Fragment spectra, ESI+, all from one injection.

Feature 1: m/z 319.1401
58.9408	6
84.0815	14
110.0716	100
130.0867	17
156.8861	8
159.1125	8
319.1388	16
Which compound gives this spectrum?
Ion formula probably C15H19N4O4+. Observed at 2.1 min.
Fragment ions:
84.0815 C5H10N+
110.0716 C5H8N3+
130.0867 C6H12NO2+
159.1125 C7H15N2O2+
319.1388 precursor
Ranked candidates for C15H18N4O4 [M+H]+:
histidyltyrosine, NC(Cc1cnc[nH]1)C(=O)NC(Cc1ccc(O)cc1)C(=O)O, p=0.42
something else, p=0.58

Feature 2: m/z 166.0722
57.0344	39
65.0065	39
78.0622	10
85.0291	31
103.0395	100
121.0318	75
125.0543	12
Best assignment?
Low-mass fragments fit 103.0395 C4H7O3+. No confident formula. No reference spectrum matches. Observed at 2.2 min.

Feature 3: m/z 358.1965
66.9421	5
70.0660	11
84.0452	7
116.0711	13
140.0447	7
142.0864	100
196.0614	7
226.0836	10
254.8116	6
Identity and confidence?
Ion formula probably C16H28N3O6+. Observed at 2.2 min.
Fragment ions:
70.0660 C4H8N+
84.0452 C4H6NO+
116.0711 C5H10NO2+
142.0864 C7H12NO2+
196.0614 C9H10NO4+
226.0836 C9H12N3O4+

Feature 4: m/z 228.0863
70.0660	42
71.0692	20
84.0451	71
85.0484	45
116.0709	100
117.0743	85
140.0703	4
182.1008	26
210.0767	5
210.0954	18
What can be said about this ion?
Likely formula C10H13NO5 ([M+H]+, ion C10H14NO5+). Class: Carboxylic acids and derivatives. Observed at 2.2 min.
Fragment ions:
70.0660 C4H8N+
84.0451 C4H6NO+
116.0709 C5H10NO2+
140.0703 C7H10NO2+
210.0767 C10H12NO4+

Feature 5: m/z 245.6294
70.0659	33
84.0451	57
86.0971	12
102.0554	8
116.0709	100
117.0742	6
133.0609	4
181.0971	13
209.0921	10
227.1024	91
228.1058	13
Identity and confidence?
No confident formula. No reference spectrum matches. Observed at 2.2 min.

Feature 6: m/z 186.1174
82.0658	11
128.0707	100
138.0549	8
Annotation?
No confident formula. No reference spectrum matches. Observed at 2.3 min.

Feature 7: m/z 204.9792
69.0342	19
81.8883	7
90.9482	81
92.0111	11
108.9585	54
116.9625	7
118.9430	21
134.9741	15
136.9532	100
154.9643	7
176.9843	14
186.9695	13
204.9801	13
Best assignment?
Likely inorganic or metal-containing ion. Observed at 3.0 min.

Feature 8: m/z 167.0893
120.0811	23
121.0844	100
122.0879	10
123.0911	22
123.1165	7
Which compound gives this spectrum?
Mass differences fit CH2O2 to 121.0844. No confident formula. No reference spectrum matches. Observed at 4.0 min.

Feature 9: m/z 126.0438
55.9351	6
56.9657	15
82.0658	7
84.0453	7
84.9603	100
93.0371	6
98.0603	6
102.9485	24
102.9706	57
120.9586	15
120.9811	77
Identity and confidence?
No confident formula. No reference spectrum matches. Observed at 4.7 min.

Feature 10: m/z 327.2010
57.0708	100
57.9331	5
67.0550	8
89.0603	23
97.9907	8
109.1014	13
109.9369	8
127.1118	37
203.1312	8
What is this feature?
[M+H]+ of C14H30O8, probably heptaethylene glycol, OCCOCCOCCOCCOCCOCCOCCO. Class: Organooxygen compounds. Observed at 6.6 min.
Fragment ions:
57.0708 C4H9+
67.0550 C5H7+
89.0603 C4H9O2+ (piece *CCOCCO)
109.1014 C8H13+
127.1118 C8H15O+
Ranked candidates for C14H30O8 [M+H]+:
heptaethylene glycol, OCCOCCOCCOCCOCCOCCOCCO, p=0.88
something else, p=0.12

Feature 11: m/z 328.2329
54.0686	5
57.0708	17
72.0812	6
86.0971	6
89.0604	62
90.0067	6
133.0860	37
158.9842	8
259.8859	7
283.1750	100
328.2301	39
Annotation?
Ion formula probably C14H34NO7+. Class: Organooxygen compounds. Observed at 6.7 min.
Fragment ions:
57.0708 C4H9+
89.0604 C4H9O2+
133.0860 C6H13O3+
328.2301 precursor

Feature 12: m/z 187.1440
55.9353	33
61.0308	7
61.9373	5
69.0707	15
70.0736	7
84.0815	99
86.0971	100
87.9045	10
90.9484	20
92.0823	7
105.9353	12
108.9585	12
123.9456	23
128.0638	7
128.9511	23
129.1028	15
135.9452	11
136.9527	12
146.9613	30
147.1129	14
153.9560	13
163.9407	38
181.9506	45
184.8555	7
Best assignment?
The ion is C9H19N2O2+. Observed at 7.1 min.

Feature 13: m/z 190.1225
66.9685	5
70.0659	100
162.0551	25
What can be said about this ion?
Likely formula C12H15NO ([M+H]+, ion C12H16NO+). Observed at 7.4 min.
Fragment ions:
70.0659 C4H8N+

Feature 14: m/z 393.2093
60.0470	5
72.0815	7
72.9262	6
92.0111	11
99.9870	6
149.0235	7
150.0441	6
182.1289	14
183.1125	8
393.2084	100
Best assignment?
[M+Na]+ of C16H34O9, probably Octaethylene glycol, OCCOCCOCCOCCOCCOCCOCCOCCO. Class: Organooxygen compounds. This ion alone may not settle the call. Observed at 8.5 min.
Fragment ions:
149.0235 C8H5O3+
393.2084 precursor

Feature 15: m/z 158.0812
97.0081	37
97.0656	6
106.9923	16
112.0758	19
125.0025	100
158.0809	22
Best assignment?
Likely formula C7H11NO3 ([M+H]+, ion C7H12NO3+). Some main peaks are unassigned, so the spectrum may be mixed. Observed at 8.6 min.

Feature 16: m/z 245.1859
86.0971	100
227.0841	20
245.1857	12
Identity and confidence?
Likely formula C12H24N2O3 ([M+H]+, ion C12H25N2O3+). Class: Carboxylic acids and derivatives. Observed at 8.6 min.
Fragment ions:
86.0971 C5H12N+
245.1857 precursor
Ranked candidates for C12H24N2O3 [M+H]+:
Leucylleucine, CC(C)CC(N)C(=O)NC(CC(C)C)C(=O)O, p=0.30
2-[[(2S,3S)-2-amino-3-methylpentanoyl]amino]hexanoic acid, CCCCC(NC(=O)C(N)C(C)CC)C(=O)O, p=0.05
H-Leu-Ile-OH, CCC(C)C(NC(=O)C(N)CC(C)C)C(=O)O, p=0.05
H-Ile-Leu-OH, CCC(C)C(N)C(=O)NC(CC(C)C)C(=O)O, p=0.03
something else, p=0.57

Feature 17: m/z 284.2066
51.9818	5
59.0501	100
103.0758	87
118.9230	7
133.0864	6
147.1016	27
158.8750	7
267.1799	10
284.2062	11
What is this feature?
[M+NH4]+ of C12H26O6, probably 2,5,8,11,14,17-Hexaoxaoctadecane, COCCOCCOCCOCCOCCOC. Class: Organooxygen compounds. Observed at 10.5 min.
Fragment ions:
59.0501 C3H7O+
103.0758 C5H11O2+ (piece *CCOCCOC)
133.0864 C6H13O3+ (piece *COCCOCCOC)
147.1016 C7H15O3+ (piece *CCOCCOCCOC)
284.2062 precursor
Ranked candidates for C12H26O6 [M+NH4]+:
2,5,8,11,14,17-Hexaoxaoctadecane, COCCOCCOCCOCCOCCOC, p=0.86
something else, p=0.14

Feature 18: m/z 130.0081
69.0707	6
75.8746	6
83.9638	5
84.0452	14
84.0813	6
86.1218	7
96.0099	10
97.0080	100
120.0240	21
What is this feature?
Likely aluminium adduct ion: AlC3H5NO3+. Observed at 15.2 min.

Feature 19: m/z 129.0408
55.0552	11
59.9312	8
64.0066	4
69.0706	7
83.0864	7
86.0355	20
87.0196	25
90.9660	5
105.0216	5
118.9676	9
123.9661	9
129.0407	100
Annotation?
Tentatively Terbuthylazine-TP MT24 (LM1), Nc1nc(O)nc(O)n1 or a related isomer (C3H4N4O2, [M+H]+). Observed at 15.6 min.

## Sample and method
Mass spectrometer: Q Exactive
Method: iterative inclusion list acquisition
Material: sewage sludge
Study: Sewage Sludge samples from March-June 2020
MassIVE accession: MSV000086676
